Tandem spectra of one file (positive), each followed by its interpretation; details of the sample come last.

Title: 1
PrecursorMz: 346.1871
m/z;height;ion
85.0285;19;C4H5O2+
98.9788;8;
109.0293;11;C6H5O2+
125.0601;100;C7H9O2+
127.0390;13;C6H7O3+
128.9848;6;
135.0578;9;
143.0036;6;
145.0523;15;
146.9952;7;
149.0589;8;
158.9948;6;
167.1058;15;
181.0433;8;
189.0029;6;C6H5O7+
219.0181;26;
237.0267;36;
271.0449;9;
//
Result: C16H28NO7+; most likely C16H24O7 as [M+NH4]+. No structure assigned. RT 174 s.

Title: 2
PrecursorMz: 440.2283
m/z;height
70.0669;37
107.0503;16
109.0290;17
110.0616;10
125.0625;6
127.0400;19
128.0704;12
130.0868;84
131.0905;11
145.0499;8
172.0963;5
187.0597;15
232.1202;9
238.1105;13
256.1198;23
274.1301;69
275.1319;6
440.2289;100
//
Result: Fragments with one fitting formula: 130.0868 C6H12NO2+, 127.0400 C6H7O3+, 109.0290 C6H5O2+, 107.0503 C7H7O+. RT 200 s.

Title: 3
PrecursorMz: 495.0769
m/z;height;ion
107.0500;15;C7H7O+
113.0234;2;
141.0163;2;
153.0190;2;
319.0458;100;C15H11O8+
320.0488;17;
321.0535;3;
//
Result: [M+H]+ of C21H18O14; a weak lead is Myricetin 3-glucuronide, O=C(O)C1OC(Oc2c(-c3cc(O)c(O)c(O)c3)oc3cc(O)cc(O)c3c2=O)C(O)C(O)C1O or something close to it. RT 212 s.
Ranked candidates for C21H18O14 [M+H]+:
  Myricetin 3-glucuronide, O=C(O)C1OC(Oc2c(-c3cc(O)c(O)c(O)c3)oc3cc(O)cc(O)c3c2=O)C(O)C(O)C1O: 13%
  other: 87%

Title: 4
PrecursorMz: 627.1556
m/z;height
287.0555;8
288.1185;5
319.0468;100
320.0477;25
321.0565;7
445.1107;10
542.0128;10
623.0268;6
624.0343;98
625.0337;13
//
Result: The ion is C27H31O17+. RT 214 s.

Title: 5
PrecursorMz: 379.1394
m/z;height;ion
145.0657;11;C10H9O+
149.0624;8;
159.0821;13;
161.0598;100;C10H9O2+
162.0609;10;
163.0771;27;
175.0748;9;
187.0762;43;C12H11O2+
188.0805;7;
189.0530;21;
191.0717;20;C11H11O3+
203.1073;53;C13H15O2+
215.0698;48;C13H11O3+
229.1239;33;C15H17O2+
231.1029;9;C14H15O3+
233.0816;26;C13H13O4+
257.1161;12;
275.1291;10;C16H19O4+
//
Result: C19H23O8+; most likely C19H22O8 as [M+H]+. No structure assigned. RT 225 s.

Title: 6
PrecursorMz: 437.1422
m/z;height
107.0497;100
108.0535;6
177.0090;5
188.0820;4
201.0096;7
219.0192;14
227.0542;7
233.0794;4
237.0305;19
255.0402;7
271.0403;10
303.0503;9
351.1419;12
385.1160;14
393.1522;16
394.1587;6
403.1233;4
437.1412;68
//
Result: Neutral losses: CO2 to 393.1522, C3H2O3 to 351.1419. Fragments with one fitting formula: 107.0497 C7H7O+. RT 226 s.

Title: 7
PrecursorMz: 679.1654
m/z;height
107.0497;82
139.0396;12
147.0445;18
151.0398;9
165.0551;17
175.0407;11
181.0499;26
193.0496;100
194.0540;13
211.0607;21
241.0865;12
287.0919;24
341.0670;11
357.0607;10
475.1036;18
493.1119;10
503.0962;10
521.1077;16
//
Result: Fragments with one fitting formula: 139.0396 C7H7O3+, 107.0497 C7H7O+. RT 228 s.

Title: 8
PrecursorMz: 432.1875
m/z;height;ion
85.0299;37;
87.0096;11;
97.0301;15;
105.0201;18;
109.0289;42;C6H5O2+
125.0615;23;
127.0393;69;C6H7O3+
129.0175;11;
145.0506;39;C6H9O4+
153.0181;8;C7H5O4+
159.0286;40;C6H7O5+
165.0920;12;C10H13O2+
219.0158;15;
231.0497;20;C9H11O7+
237.0279;16;C10H7NO6+•
303.0504;100;
304.0585;14;
385.1166;11;
//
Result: The ion is C19H30NO10+. RT 231 s.

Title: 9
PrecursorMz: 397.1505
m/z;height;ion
85.0299;11;
127.0403;8;C6H7O3+
149.0600;30;C9H9O2+
161.0599;42;C10H9O2+
163.0752;9;C10H11O2+
171.0303;8;C7H7O5+
187.0758;29;C12H11O2+
189.0537;41;
191.0715;10;C11H11O3+
191.1046;15;
203.1069;100;C13H15O2+
204.1099;12;
215.0706;33;C13H11O3+
229.1220;24;C15H17O2+
231.1026;38;C14H15O3+
233.0810;17;C13H13O4+
257.1176;27;C16H17O3+
275.1269;8;
//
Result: Best ion formula, uncertain: C19H25O9+. RT 232 s.

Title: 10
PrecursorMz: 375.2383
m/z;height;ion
95.0874;6;
99.0822;8;
107.0871;13;
111.0845;4;
121.0673;4;
121.1016;27;C9H13+
125.0971;4;C8H13O+
135.1177;8;C10H15+
137.0600;4;
137.1331;11;C10H17+
177.1643;100;C13H21+
178.1688;11;
195.1773;20;
213.1860;9;C13H25O2+
//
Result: [M+H]+ of C19H34O7; a weak lead is Tsangane L 3-glucoside, CC1=C(CCC(C)O)C(C)(C)CC(OC2OC(CO)C(O)C(O)C2O)C1 or something close to it. RT 235 s.
Ranked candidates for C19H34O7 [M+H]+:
  Tsangane L 3-glucoside, CC1=C(CCC(C)O)C(C)(C)CC(OC2OC(CO)C(O)C(O)C2O)C1: 34%
  CC1=C(CCC(C)OC2OC(CO)C(O)C(O)C2O)C(C)(C)CC(O)C1: 12%
  other: 54%

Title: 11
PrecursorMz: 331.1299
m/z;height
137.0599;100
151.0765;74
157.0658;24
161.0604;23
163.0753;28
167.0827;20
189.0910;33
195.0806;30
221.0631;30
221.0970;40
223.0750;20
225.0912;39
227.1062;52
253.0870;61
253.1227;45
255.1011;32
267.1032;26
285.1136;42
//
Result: Candidate ion formulas, none certain: C17H19N2O5+ (score 0.84, explains 92%). Top candidate: [M+H]+ of C17H18N2O5. Under C17H19N2O5+: fragments: 255.1011 C16H15O3+, 253.0870 C16H13O3+, 227.1062 C15H15O2+, 225.0912 C15H13O2+, 223.0750 C15H11O2+, 221.0970 C16H13O+, 195.0806 C14H11O+, 189.0910 C12H13O2+, 167.0827 C8H11N2O2+, 163.0753 C10H11O2+, 161.0604 C10H9O2+, 157.0658 C11H9O+, 151.0765 C9H11O2+, 137.0599 C8H9O2+. RT 239 s.

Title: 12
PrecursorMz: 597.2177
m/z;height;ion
167.0708;52;C9H11O3+
181.0500;69;C9H9O4+
182.0539;9;
187.0755;9;C12H11O2+
205.0870;11;C12H13O3+
219.1030;10;C13H15O3+
221.0831;10;
233.0816;100;C13H13O4+
234.0833;16;
235.0965;8;C13H15O4+
263.0923;36;C14H15O5+
301.0705;12;C16H13O6+
367.1207;12;
387.1444;19;C21H23O7+
399.1450;9;C22H23O7+
417.1542;78;C22H25O8+
418.1620;18;C22H26O8+•
463.1266;9;C22H23O11+
//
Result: [M+H]+ of C28H36O14; a weak lead is COc1cc(C(=O)C2COC(c3cc(OC)c(OC4OC(CO)C(O)C(O)C4O)c(OC)c3)C2CO)cc(OC)c1O or something close to it. RT 240 s.

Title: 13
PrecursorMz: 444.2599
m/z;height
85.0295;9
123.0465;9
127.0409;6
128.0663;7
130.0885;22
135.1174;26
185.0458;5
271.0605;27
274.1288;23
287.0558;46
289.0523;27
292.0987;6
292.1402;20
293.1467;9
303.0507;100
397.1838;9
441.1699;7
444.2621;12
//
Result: Fragments with one fitting formula: 135.1174 C10H15+, 85.0295 C4H5O2+. RT 242 s.

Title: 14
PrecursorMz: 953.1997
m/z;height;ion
301.0713;100;C16H13O6+
302.0745;19;
303.0759;3;
477.1037;90;C22H21O12+
478.1064;22;
479.1112;4;
//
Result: Best ion formula, uncertain: C44H41O24+. RT 252 s.

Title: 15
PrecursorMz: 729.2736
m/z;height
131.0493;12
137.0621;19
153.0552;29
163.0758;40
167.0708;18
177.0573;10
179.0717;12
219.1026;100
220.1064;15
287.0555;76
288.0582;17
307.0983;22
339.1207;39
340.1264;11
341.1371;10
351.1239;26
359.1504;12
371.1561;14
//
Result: Candidate ion formulas, none certain: C32H45N2O17+ (score 0.28, explains 95%). Fragments with one fitting formula: 153.0552 C8H9O3+. RT 254 s.

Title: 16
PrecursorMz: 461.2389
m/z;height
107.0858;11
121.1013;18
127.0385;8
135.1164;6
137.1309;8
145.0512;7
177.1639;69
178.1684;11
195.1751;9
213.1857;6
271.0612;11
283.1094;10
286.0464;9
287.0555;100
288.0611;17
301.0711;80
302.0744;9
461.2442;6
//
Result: Fragments with one fitting formula: 135.1164 C10H15+, 121.1013 C9H13+, 107.0858 C8H11+. RT 256 s.

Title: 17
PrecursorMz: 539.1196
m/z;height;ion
133.0284;6;C8H5O2+
135.0443;7;C8H7O2+
136.0532;7;
137.0239;3;
139.0405;10;
161.0231;11;C9H5O3+
162.0306;8;
163.0395;31;C9H7O3+
164.0429;3;
181.0497;6;C9H9O4+
187.0400;8;C11H7O3+
279.0637;5;
295.0604;16;C17H11O5+
296.0632;4;
297.0769;13;C17H13O5+
323.0554;100;C18H11O6+
324.0593;19;
341.0677;3;
//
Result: C27H23O12+; most likely C27H22O12 as [M+H]+. No structure assigned. RT 258 s.
Ranked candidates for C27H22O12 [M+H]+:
  Clinopodic acid C, O=C(C=Cc1ccc2c(c1)OC(C(=O)O)C(c1ccc(O)c(O)c1)O2)OC(Cc1ccc(O)c(O)c1)C(=O)O: 26%
  O=C(C=Cc1ccc2c(c1)OC(c1ccc(O)c(O)c1)C(C(=O)O)O2)OC(Cc1ccc(O)c(O)c1)C(=O)O: 5%
  O=C(C=Cc1ccc(OC(=Cc2ccc(O)c(O)c2)C(=O)O)c(O)c1)OC(Cc1ccc(O)cc1O)C(=O)O: 4%
  O=C(O)C=Cc1ccc(O)c2c1C(C(=O)OC(Cc1ccc(O)c(O)c1)C(=O)O)C(c1ccc(O)c(O)c1)O2: 4%
  other: 61%

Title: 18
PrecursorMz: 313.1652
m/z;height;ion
91.0546;8;C7H7+
93.0706;21;C7H9+
97.0289;4;
105.0450;3;
105.0710;4;C8H9+
107.0862;40;C8H11+
108.0905;3;
109.1015;5;C8H13+
115.0391;3;
119.0630;2;
119.0857;3;
120.0930;2;
125.0225;5;
135.1171;100;C10H15+
136.1204;8;
153.1296;2;
//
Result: Best ion formula, uncertain: C16H25O6+. RT 259 s.

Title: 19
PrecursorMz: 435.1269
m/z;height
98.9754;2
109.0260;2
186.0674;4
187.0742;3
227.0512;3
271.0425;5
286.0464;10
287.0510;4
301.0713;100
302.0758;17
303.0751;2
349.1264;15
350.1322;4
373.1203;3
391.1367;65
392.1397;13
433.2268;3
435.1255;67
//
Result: Neutral losses: CO2 to 391.1367, C3H2O3 to 349.1264. RT 269 s.

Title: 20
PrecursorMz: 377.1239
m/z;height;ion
145.0266;13;
159.0813;12;C11H11O+
161.0603;14;C10H9O2+
162.0672;15;C10H10O2+•
175.0743;10;
177.0553;31;C10H9O3+
177.0932;10;
187.0752;11;C12H11O2+
189.0917;10;C12H13O2+
201.0915;100;C13H13O2+
202.0978;15;
203.1063;12;C13H15O2+
214.0619;15;
227.1051;18;
229.0881;13;
232.0747;22;C13H12O4+•
255.1018;12;C16H15O3+
273.1145;29;C16H17O4+
//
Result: C19H21O8+; most likely C19H20O8 as [M+H]+. No structure assigned. RT 269 s.

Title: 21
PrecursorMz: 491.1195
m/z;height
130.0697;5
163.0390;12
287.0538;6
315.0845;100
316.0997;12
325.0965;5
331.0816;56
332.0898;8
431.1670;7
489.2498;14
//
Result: Best ion formula, uncertain: C23H23O12+. RT 271 s.

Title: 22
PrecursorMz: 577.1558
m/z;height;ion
107.0491;3;
121.1015;3;
145.0517;2;
163.0403;3;
177.0551;4;
271.0611;100;C15H11O5+
272.0641;24;
273.0670;3;
273.2230;4;
285.0773;88;C16H13O5+
286.0793;10;
574.2901;3;
575.2182;3;
575.3182;4;
//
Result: Best ion formula, uncertain: C27H29O14+. RT 273 s.
Ranked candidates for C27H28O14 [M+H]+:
  Chamaemeloside, CC(O)(CC(=O)O)CC(=O)OCC1OC(Oc2cc(O)c3c(=O)cc(-c4ccc(O)cc4)oc3c2)C(O)C(O)C1O: 13%
  other: 87%

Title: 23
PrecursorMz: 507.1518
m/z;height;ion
139.0397;3;
147.0444;5;C9H7O2+
163.0403;4;C9H7O3+
177.0543;27;C10H9O3+
178.0588;4;
312.0639;6;
313.0663;4;
330.0758;9;
345.0266;4;
345.0986;100;C18H17O7+
346.1005;18;
347.1020;8;
505.2746;5;
//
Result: [M+H]+ of C24H26O12; a weak lead is COc1cc(-c2cc(=O)c3c(O)c(OC)c(OC)cc3o2)ccc1OC1OC(CO)C(O)C(O)C1O or something close to it. Likely class: Flavonoids. RT 274 s.

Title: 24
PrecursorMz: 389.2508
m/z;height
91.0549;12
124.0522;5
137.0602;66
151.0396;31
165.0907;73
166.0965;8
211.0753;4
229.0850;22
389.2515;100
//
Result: Candidate ion formulas, none certain: C18H38NaO7+ (score 0.13, explains 87%). Fragments with one fitting formula: 91.0549 C7H7+. Often a marker: 91.0549 (benzyl or tropylium); isomers are possible. RT 284 s.

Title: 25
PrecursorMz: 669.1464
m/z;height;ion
175.0397;6;C10H7O3+
207.0663;34;C11H11O4+
208.0662;3;
219.0646;3;
273.0785;5;
287.0556;100;C15H11O6+
288.0569;16;
290.0780;74;C15H14O6+•
291.0847;10;
337.1041;5;
365.0899;5;C17H17O9+
383.0974;7;C17H19O10+
463.0899;5;C21H19O12+
540.0044;3;
622.0285;74;
623.0333;13;
624.0355;3;
669.1436;14;C32H29O16+ (precursor)
//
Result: Best ion formula, uncertain: C32H29O16+. RT 289 s.

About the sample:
Source given for the study: food metagenome
Instrument: maXis
Preparation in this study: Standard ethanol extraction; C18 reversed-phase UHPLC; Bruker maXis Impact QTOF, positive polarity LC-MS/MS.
Material: dried oregano
Method: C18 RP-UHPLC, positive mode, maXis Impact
Extract: ethanol
Data set: GFOP - Food - Plate20 fruit/veg
